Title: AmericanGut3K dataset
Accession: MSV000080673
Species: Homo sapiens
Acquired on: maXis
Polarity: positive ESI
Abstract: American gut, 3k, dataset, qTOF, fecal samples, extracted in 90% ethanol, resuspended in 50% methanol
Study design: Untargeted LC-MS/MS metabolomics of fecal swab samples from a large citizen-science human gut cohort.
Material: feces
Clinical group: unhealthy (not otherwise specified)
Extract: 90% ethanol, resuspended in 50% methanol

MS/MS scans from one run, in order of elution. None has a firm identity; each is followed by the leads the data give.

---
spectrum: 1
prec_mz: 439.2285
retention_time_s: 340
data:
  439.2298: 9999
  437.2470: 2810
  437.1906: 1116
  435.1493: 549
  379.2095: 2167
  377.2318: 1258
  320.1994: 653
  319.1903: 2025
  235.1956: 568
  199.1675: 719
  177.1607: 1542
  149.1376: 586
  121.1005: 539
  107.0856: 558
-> Ion formula probably C21H36NaO8+. This scan alone may not settle the call.

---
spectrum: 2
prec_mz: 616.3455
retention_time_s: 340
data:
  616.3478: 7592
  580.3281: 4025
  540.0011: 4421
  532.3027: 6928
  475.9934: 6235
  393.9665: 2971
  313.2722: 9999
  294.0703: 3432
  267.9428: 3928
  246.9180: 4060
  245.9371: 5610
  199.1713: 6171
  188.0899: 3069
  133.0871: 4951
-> Ion formula probably C27H55NO12P+. Some main peaks are unassigned, so the spectrum may be mixed.

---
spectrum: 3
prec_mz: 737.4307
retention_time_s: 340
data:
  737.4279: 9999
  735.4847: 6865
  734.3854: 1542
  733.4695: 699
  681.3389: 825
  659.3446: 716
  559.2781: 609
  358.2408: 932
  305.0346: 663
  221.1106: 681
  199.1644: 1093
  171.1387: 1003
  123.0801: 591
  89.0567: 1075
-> Composition C34H66NaO15+; not identified further. This ion alone may not settle the call.

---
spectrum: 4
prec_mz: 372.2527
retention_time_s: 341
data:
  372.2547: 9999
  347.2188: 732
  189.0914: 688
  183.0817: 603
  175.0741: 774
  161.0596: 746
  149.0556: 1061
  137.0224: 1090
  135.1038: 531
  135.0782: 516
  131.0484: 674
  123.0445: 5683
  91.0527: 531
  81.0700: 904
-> Ion formula probably C23H34NO3+.
Annotated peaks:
- 372.2547: C23H34NO3+ precursor
- 189.0914: C12H13O2+
- 175.0741: C11H11O2+
- 161.0596: C10H9O2+
- 137.0224: C7H5O3+
- 131.0484: C9H7O+
- 123.0445: C7H7O2+
- 91.0527: C7H7+
- 81.0700: C6H9+

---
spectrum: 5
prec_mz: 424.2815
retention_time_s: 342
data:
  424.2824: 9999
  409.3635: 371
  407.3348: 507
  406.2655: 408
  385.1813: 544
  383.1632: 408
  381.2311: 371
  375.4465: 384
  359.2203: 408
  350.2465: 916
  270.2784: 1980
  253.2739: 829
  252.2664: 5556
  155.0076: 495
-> Ion formula probably C20H43NO6P+.
Annotated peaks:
- 424.2824: C20H43NO6P+ precursor
- 350.2465: C17H37NO4P+
- 270.2784: C17H36NO+
- 252.2664: C17H34N+

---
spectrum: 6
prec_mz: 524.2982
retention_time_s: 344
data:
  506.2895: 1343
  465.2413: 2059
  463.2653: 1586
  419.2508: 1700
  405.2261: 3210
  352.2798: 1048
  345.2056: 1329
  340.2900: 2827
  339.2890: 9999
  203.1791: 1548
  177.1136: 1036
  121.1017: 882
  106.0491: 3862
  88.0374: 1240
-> Tentatively the lipid LPS 18:1 (C24H46NO9P, [M+H]+).
Annotated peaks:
- 506.2895: C24H45NO8P+
- 345.2056: C21H29O4+
- 339.2890: C21H39O3+
- 203.1791: C15H23+
- 121.1017: C9H13+
- 106.0491: C3H8NO3+

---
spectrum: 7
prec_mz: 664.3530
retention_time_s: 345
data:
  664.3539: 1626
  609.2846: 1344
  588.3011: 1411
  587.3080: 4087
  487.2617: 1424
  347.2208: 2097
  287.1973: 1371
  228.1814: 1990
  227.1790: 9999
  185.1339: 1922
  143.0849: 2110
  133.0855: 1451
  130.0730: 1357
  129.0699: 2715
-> Ion formula probably C31H54NO14+. This ion alone may not settle the call.
Annotated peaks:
- 664.3539: C31H54NO14+ precursor
- 588.3011: C28H46NO12+
- 587.3080: C29H47O12+
- 347.2208: C21H31O4+
- 287.1973: C19H27O2+
- 227.1790: C17H23+
- 143.0849: C11H11+
- 133.0855: C6H13O3+
- 129.0699: C10H9+

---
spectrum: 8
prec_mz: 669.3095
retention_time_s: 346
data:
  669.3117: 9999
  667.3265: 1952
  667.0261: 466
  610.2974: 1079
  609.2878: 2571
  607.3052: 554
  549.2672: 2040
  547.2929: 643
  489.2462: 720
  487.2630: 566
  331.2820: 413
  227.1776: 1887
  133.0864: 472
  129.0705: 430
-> Ion formula probably C31H50NaO14+.
Annotated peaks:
- 669.3117: C31H50NaO14+ precursor
- 607.3052: C30H48NaO11+
- 547.2929: C23H47O14+
- 489.2462: C25H38NaO8+
- 487.2630: C26H40NaO7+
- 331.2820: C19H39O4+
- 133.0864: C6H13O3+
- 129.0705: C10H9+

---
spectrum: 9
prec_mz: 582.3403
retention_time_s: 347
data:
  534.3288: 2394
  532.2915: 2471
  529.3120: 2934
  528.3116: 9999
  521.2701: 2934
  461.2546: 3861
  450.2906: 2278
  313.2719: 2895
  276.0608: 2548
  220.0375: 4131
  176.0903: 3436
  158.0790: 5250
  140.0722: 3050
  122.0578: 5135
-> Ion formula probably C27H53NO10P+. This scan alone may not settle the call.
Annotated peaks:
- 313.2719: C19H37O3+
- 276.0608: C10H15NO6P+
- 176.0903: C7H14NO4+

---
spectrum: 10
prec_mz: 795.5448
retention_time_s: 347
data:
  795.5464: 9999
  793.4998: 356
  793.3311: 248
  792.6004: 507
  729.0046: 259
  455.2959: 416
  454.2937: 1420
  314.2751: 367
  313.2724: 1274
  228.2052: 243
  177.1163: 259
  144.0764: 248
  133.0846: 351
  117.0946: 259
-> Ion formula probably C39H80NaO14+. This ion alone may not settle the call.

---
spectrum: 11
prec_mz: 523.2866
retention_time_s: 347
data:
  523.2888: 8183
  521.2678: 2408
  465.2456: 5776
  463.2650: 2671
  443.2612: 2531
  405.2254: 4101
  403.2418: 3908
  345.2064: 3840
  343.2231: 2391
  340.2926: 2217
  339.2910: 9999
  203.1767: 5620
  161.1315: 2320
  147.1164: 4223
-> Ion formula probably C26H44NaO9+. This scan alone may not settle the call.
Annotated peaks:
- 523.2888: C26H44NaO9+ precursor
- 463.2650: C24H40NaO7+
- 403.2418: C22H36NaO5+
- 343.2231: C20H32NaO3+
- 161.1315: C12H17+
- 147.1164: C11H15+

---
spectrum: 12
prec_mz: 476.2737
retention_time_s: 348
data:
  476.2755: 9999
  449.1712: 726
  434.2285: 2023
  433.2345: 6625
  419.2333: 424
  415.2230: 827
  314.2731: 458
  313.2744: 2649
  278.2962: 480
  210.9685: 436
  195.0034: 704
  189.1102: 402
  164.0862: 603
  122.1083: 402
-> Composition C21H44NNaO7P+; not identified further.

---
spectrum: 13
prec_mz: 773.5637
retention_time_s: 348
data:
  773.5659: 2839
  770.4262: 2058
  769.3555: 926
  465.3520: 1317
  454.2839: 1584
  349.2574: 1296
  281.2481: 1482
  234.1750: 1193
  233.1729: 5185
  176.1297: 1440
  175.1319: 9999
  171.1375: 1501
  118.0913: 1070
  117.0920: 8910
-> [M+H]+ of C39H80O14; best candidate, uncertain: CC(O)COC(C)COC(C)COC(C)COC(C)COC(C)COC(C)COC(C)COC(C)COC(C)COC(C)COC(C)COC(C)CO. This scan alone may not settle the call.
Candidates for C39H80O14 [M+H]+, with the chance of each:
- 0.66 CC(O)COC(C)COC(C)COC(C)COC(C)COC(C)COC(C)COC(C)COC(C)COC(C)COC(C)COC(C)COC(C)CO
- 0.34 none of these
Annotated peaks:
- 773.5659: C39H81O14+ precursor
- 349.2574: C18H37O6+
- 281.2481: C18H33O2+
- 233.1729: C12H25O4+
- 175.1319: C9H19O3+
- 171.1375: C10H19O2+

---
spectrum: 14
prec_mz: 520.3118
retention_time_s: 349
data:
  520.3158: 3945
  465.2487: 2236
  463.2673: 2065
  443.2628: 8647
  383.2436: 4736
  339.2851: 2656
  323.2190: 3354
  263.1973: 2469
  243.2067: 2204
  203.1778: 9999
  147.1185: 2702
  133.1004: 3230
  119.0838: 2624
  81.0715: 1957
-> Composition C25H46NO10+; not identified further. This scan alone may not settle the call.
Annotated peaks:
- 443.2628: C23H39O8+
- 323.2190: C19H31O4+
- 203.1778: C15H23+
- 133.1004: C10H13+
- 119.0838: C9H11+

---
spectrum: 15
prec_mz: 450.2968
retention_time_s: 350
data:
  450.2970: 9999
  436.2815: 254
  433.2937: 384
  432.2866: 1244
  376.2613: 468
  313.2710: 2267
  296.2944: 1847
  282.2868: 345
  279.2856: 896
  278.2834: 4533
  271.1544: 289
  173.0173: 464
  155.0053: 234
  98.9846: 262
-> Likely the lipid LPE O-17:2 (C22H44NO6P, [M+H]+).
Annotated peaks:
- 450.2970: C22H45NO6P+ precursor
- 436.2815: C21H43NO6P+
- 432.2866: C22H43NO5P+
- 376.2613: C19H39NO4P+
- 313.2710: C19H37O3+
- 296.2944: C19H38NO+
- 278.2834: C19H36N+
- 98.9846: H4O4P+

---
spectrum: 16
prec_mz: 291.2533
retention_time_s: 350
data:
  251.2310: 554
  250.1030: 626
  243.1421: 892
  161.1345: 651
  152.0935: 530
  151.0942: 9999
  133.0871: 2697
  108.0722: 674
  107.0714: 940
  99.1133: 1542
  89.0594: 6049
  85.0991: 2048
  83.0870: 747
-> Composition C16H35O4+; not identified further. This scan alone may not settle the call. Some main peaks are unassigned, so the spectrum may be mixed.

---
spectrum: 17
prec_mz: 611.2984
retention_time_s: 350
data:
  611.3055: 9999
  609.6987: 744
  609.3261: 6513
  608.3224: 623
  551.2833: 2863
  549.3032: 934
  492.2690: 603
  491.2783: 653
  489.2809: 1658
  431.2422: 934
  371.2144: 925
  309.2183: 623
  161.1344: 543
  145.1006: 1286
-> Ion formula probably C29H48NaO12+. This scan alone may not settle the call.
Annotated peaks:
- 611.3055: C29H48NaO12+ precursor
- 549.3032: C28H46NaO9+
- 491.2783: C22H44NaO10+
- 431.2422: C23H36NaO6+
- 145.1006: C11H13+

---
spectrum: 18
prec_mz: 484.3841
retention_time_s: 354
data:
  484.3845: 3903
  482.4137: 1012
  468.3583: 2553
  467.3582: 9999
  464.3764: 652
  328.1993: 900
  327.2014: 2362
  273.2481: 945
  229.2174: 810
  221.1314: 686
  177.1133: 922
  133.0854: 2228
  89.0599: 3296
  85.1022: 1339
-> [M+NH4]+ of C24H50O8; a weak lead is CCCCCCCCCCOCCOCCOCCOCCOCCOCCOCCO or something close to it. Likely class: Organooxygen compounds.
Candidates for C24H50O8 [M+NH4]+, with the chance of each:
- 0.55 CCCCCCCCCCOCCOCCOCCOCCOCCOCCOCCO
- 0.06 CC(C)CCCCCCCOCCOCCOCCOCCOCCOCCOCCO
- 0.39 none of these
Annotated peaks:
- 484.3845: C24H54NO8+ precursor
- 467.3582: C24H51O8+
- 327.2014: C14H31O8+
- 133.0854: C6H13O3+
- 89.0599: C4H9O2+

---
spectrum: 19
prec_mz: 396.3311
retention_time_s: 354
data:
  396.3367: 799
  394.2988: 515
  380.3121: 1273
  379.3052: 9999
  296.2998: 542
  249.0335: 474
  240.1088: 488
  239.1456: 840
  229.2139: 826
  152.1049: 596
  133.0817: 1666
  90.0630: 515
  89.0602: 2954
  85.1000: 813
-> C20H46NO6+; most likely C20H42O6 as [M+NH4]+. No structure assigned. Likely class: Organooxygen compounds. This scan alone may not settle the call.
Candidates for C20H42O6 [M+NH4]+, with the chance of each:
- 0.40 2-[2-[2-[2-(2-decoxyethoxy)ethoxy]ethoxy]ethoxy]ethanol, CCCCCCCCCCOCCOCCOCCOCCOCCO
- 0.07 CCCCCCC(C)CCOCCOCCOCCOCCOCCO
- 0.06 CCC(C)CCCCCCOCCOCCOCCOCCOCCO
- 0.04 CC(C)CCCC(C)CCOCCOCCOCCOCCOCCO
- 0.03 CC(C)CCCCCCCOCCOCCOCCOCCOCCO
- 0.40 none of these
Annotated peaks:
- 379.3052: C20H43O6+
- 89.0602: C4H9O2+
- 85.1000: C6H13+

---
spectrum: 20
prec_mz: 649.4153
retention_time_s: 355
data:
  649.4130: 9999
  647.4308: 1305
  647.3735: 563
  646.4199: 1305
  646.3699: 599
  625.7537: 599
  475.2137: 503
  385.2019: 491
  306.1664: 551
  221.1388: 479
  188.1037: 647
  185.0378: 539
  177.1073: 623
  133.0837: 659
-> Ion formula probably C31H62NaO12+. This ion alone may not settle the call.

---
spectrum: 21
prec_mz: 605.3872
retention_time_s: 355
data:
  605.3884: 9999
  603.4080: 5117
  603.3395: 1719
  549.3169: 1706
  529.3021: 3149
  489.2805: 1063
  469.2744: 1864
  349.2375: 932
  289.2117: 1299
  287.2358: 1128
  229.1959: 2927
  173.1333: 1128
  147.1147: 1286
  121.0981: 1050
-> Composition C29H58NaO11+; not identified further. This ion alone may not settle the call.

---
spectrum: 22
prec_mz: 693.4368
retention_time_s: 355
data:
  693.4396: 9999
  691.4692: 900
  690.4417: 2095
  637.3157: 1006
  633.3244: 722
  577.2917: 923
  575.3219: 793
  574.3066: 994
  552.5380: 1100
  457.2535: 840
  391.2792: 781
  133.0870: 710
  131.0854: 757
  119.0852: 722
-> Small ions: 131.0854 C10H11+, 119.0852 C9H11+.

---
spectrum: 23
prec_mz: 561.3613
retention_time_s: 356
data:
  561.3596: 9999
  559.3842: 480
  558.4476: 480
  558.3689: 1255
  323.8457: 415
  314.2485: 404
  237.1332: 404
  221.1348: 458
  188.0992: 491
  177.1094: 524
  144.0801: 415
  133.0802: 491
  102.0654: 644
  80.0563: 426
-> Small ions: 144.0801 C10H10N+.

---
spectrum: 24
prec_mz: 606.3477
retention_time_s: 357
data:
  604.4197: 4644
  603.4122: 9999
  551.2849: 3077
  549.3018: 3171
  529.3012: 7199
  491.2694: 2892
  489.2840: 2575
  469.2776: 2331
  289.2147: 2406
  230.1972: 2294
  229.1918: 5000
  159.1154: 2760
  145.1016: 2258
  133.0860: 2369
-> Ion formula probably C29H52NO12+.
Annotated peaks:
- 529.3012: C27H45O10+
- 489.2840: C28H41O7+
- 469.2776: C25H41O8+
- 289.2147: C19H29O2+
- 159.1154: C12H15+
- 145.1016: C11H13+
- 133.0860: C6H13O3+

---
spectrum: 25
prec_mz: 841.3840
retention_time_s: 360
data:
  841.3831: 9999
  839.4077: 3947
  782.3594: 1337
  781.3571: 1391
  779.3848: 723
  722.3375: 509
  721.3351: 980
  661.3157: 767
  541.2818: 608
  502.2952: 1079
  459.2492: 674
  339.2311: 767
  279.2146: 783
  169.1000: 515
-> Ion formula probably C41H54N8NaO10+. This scan alone may not settle the call.
Annotated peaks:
- 841.3831: C41H54N8NaO10+ precursor
- 781.3571: C39H50N8NaO8+
- 779.3848: C40H52N8NaO7+
- 169.1000: C13H13+

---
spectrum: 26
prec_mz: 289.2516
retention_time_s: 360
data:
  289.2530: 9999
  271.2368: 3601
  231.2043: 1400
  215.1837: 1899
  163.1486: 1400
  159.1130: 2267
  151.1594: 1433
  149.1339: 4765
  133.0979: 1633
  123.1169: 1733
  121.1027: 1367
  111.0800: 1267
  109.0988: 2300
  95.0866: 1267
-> Composition C20H33O+; not identified further.

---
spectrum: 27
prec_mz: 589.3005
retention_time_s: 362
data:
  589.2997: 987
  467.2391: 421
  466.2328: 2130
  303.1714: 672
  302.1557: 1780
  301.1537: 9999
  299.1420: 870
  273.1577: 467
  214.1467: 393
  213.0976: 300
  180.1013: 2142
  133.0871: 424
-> C33H41N4O6+; most likely C33H40N4O6 as [M+H]+. No structure assigned. Likely class: Tetrapyrroles and derivatives.
Candidates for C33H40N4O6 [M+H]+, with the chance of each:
- 0.30 C=CC1=C(C)C(Cc2[nH]c(Cc3[nH]c(CC4NC(=O)C(C)=C4C=C)c(C)c3CCC(=O)O)c(CCC(=O)O)c2C)NC1=O
- 0.03 C=CC1=C(C)C(Cc2[nH]c(Cc3[nH]c(CC4NC(=O)C(C=C)=C4C)c(C)c3CCC(=O)O)c(CCC(=O)O)c2C)NC1=O (in silico)
- 0.67 none of these
Annotated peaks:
- 589.2997: C33H41N4O6+ precursor
- 301.1537: C17H21N2O3+
- 299.1420: C22H19O+
- 273.1577: C16H21N2O2+
- 180.1013: C10H14NO2+

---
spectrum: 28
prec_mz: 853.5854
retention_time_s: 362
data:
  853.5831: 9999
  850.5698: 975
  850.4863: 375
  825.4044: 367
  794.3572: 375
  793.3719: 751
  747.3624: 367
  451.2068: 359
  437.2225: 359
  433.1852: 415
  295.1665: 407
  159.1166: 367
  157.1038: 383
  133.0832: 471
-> Ion formula probably C42H86NaO15+. This ion alone may not settle the call.

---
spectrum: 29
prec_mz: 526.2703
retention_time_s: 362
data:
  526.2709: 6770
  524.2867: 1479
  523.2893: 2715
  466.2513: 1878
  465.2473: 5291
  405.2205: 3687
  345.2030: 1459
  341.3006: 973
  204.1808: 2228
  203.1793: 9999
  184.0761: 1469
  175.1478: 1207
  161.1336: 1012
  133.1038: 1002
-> Unassigned.
